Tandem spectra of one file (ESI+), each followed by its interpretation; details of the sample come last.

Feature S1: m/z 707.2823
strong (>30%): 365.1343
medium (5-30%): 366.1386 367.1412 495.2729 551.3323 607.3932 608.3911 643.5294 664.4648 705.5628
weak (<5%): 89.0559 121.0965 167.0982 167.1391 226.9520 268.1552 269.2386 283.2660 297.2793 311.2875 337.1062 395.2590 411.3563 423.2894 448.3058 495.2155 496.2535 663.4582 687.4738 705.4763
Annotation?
Tentative composition C40H44NaO10+. A better scan would help confirm this. Confidence 0.75. Retention time: 12.7 min.
Peak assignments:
- 365.1343 C20H22NaO5+

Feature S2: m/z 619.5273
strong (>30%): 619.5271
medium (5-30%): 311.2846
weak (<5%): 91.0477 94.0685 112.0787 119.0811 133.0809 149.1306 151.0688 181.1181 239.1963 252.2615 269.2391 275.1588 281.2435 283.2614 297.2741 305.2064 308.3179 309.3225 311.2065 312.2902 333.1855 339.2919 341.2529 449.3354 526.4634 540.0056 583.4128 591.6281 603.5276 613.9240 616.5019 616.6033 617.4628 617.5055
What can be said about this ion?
Tentative composition C39H71O5+. A better scan would help confirm this. Retention time: 12.7 min.

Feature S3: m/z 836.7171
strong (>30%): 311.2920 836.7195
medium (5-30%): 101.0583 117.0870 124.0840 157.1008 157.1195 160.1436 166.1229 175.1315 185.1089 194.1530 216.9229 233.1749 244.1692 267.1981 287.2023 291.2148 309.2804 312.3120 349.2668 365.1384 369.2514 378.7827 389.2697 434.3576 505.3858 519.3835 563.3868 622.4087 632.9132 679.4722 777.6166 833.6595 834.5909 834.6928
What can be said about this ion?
By mass alone: 166.1229 C10H16NO+, 160.1436 C7H18N3O+, 157.1008 C12H13+. No confident formula. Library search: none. Retention time: 12.7 min.

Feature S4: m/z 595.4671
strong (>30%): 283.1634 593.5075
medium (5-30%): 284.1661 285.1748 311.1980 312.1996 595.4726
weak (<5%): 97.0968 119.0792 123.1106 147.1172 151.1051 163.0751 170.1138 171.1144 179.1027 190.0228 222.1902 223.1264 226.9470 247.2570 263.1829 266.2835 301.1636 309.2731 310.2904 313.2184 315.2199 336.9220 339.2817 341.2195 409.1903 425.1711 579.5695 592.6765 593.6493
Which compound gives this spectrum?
Tentative composition C39H63O4+. A better scan would help confirm this. Some main peaks are unassigned, so the spectrum may be mixed. Retention time: 12.8 min.

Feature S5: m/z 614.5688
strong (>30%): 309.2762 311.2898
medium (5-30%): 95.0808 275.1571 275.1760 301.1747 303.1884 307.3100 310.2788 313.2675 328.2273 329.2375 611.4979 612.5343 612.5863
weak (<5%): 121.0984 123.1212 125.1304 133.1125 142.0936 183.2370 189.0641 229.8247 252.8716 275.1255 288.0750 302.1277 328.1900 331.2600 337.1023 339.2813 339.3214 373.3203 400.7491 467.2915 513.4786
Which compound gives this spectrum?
Tentative composition C37H76NO5+. Retention time: 12.8 min.

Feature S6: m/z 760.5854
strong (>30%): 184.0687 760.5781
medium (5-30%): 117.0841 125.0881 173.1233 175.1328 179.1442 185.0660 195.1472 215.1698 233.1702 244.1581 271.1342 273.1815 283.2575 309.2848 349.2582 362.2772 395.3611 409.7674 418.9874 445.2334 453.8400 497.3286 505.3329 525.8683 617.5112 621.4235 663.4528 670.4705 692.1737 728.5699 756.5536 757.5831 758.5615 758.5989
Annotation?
Ion formula C42H83NO8P+; adduct and structure open. A better scan would help confirm this. Some main peaks are unassigned, so the spectrum may be mixed. Retention time: 12.8 min.

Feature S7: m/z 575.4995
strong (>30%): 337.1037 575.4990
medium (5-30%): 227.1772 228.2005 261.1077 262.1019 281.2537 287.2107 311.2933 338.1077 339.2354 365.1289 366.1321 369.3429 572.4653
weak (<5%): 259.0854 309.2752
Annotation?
Tentative composition C35H68NaO4+. This ion alone may not settle the call. Retention time: 12.8 min.

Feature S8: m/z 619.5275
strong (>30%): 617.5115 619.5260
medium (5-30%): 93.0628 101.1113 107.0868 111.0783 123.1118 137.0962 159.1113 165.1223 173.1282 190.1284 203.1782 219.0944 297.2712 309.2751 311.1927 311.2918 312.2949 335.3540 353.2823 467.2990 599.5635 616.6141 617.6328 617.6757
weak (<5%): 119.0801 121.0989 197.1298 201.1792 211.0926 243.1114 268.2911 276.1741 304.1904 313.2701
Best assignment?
Tentative composition C37H72NaO5+. This ion alone may not settle the call. Retention time: 12.9 min.

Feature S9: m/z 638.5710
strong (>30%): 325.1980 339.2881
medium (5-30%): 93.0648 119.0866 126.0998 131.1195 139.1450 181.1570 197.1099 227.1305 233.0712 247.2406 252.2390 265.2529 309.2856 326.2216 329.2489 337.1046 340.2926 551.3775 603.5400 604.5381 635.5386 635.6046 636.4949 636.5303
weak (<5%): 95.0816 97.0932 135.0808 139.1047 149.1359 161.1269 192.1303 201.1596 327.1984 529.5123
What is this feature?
Tentative composition C39H76NO5+. Retention time: 12.9 min.

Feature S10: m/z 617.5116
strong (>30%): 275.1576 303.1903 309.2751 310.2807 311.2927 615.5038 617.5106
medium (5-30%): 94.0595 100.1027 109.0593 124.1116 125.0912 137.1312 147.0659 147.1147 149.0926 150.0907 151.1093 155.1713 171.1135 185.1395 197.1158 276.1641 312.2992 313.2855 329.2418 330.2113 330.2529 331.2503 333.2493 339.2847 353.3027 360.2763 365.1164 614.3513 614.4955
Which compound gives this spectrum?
Tentative composition C39H69O5+. A better scan would help confirm this. Some main peaks are unassigned, so the spectrum may be mixed. Retention time: 12.9 min.

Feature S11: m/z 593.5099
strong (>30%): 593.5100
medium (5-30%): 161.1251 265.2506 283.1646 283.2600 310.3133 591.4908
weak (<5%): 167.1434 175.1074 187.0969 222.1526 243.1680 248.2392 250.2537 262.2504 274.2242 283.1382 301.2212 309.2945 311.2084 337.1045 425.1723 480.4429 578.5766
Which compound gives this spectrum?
Tentative composition C35H70NaO5+. This ion alone may not settle the call. Retention time: 12.9 min.

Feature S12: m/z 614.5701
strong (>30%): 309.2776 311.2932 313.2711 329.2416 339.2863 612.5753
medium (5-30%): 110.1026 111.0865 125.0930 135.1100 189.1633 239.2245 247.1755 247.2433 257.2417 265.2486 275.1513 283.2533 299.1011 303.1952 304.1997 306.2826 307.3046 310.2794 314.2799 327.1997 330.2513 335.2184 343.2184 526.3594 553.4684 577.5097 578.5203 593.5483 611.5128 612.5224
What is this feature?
Tentative composition C37H76NO5+. Retention time: 12.9 min.

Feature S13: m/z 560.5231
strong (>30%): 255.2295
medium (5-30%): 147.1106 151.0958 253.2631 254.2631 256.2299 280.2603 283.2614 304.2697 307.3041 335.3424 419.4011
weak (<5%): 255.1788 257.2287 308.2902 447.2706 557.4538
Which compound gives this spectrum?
Ion formula C33H70NO5+; adduct and structure open. A better scan would help confirm this. Retention time: 12.9 min.

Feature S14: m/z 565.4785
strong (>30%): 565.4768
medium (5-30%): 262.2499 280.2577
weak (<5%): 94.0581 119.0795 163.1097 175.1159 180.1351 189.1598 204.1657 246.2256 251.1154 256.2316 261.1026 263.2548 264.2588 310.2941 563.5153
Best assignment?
Ion formula C33H66NaO5+; adduct and structure open. This ion alone may not settle the call. Retention time: 13.0 min.

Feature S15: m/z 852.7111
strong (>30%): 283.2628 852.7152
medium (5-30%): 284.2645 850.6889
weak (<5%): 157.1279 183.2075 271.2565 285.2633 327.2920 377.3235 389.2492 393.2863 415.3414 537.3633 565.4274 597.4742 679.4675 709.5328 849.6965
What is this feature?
Tentative composition C47H98NO11+. Confidence 0.65. Retention time: 13.0 min.
Peak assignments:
- 283.2628 C18H35O2+
- 852.7152 C47H98NO11+ (precursor)
Ranked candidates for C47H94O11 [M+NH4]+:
- CCCCCCCCCCCCCCCC(=O)OCCOCCOCCOCCOCCOCCOCCOCCOCCOCCCCCCCCCCCCC (0.50)
- none of these (0.50)

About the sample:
Source: Homo sapiens
Acquired on: maXis
Study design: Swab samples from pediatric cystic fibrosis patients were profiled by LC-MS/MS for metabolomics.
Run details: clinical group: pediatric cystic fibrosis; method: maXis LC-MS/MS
Study: Pediatric CF samples
